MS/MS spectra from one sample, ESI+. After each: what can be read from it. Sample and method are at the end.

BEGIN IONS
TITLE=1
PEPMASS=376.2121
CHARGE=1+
93.070 22 C7H9+
95.049 22 C6H7O+
95.086 42 C7H11+
109.065 28 C7H9O+
123.080 26
236.149 54 C10H22NO5+
298.181 33
326.175 29 C20H24NO3+
330.135 29
340.158 33
341.122 22
358.131 63
358.169 75
376.213 999 precursor
END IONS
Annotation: Best ion formula, uncertain: C21H30NO5+. Observed at 4.1 min.

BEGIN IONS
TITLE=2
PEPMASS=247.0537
86.990 16
143.060 671 C9H7N2+
201.048 447 C11H9N2S+
201.141 15
215.118 15
229.061 22
229.097 17
229.134 83
247.053 999 precursor
END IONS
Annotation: [M+H]+ of C12H10N2O2S; best candidate, uncertain: Dihydrocamalexic acid, O=C(O)C1CSC(c2c[nH]c3ccccc23)=N1. Likely class: Carboxylic acids and derivatives. Observed at 4.1 min.
Chance of each structure for C12H10N2O2S [M+H]+: Dihydrocamalexic acid, O=C(O)C1CSC(c2c[nH]c3ccccc23)=N1 (0.57); O=C(O)C1CSC(c2cccc3[nH]ccc23)=N1 (0.03); other (0.40)

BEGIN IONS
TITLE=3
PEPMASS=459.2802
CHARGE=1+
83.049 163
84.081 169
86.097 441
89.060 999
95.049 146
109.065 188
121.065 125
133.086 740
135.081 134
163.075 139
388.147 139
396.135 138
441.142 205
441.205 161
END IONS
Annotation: Fragments with one fitting formula: 121.065 C8H9O+, 109.065 C7H9O+, 95.049 C6H7O+, 89.060 C4H9O2+, 86.097 C5H12N+, 84.081 C5H10N+, 83.049 C5H7O+. Often a marker: 89.060 (polyethylene glycol unit), 86.097 (leucine or isoleucine immonium), 84.081 (lysine or pipecolate immonium); isomers are possible. No formula scored well. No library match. Observed at 4.1 min.

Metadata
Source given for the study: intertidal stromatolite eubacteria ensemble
Instrument: Q Exactive
Preparation in this study: Water filtered, solid-phase extracted (PPL), eluted with methanol; reverse-phase C18 LC-MS on Q Exactive, positive electrospray.
Method: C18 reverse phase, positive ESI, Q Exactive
Material: pool water (dissolved organic matter)
Site: S7
Setting: stromatolite barrage pool
Project: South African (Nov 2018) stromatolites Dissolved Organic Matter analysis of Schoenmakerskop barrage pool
